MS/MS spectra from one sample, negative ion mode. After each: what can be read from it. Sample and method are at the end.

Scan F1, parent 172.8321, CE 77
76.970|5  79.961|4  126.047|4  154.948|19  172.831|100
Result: Reads as inorganic or metal-containing ion. Eluted at 335 s.

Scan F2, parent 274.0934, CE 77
53.156|20  59.139|20  89.024|100[C3H5O3-]  252.332|19  274.094|36[C11H16NO7- precursor]
Result: Ion C11H16NO7-, likely [M-H]- of C11H17NO7; structure open. A better scan would help confirm this. Eluted at 336 s.
Candidates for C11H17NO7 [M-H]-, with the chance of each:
  CC(O)=NC1C2OCC(O2)C(O)C1OC(C)C(=O)O, p=0.20
  other, p=0.80

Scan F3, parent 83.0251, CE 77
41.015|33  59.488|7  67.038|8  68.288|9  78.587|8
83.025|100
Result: The ion is C3H3N2O-. Eluted at 336 s.

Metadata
Source: Escherichia coli
Mass spectrometer: Thermo Orbitrap Exploris 240
Material: bacterial cell pellet
Dose: 4x MIC
Time: 2 h
Strain: clinical isolate
This injection: treatment: 4MIC CZA - 0MIC TGC; timepoint: 2h
Title: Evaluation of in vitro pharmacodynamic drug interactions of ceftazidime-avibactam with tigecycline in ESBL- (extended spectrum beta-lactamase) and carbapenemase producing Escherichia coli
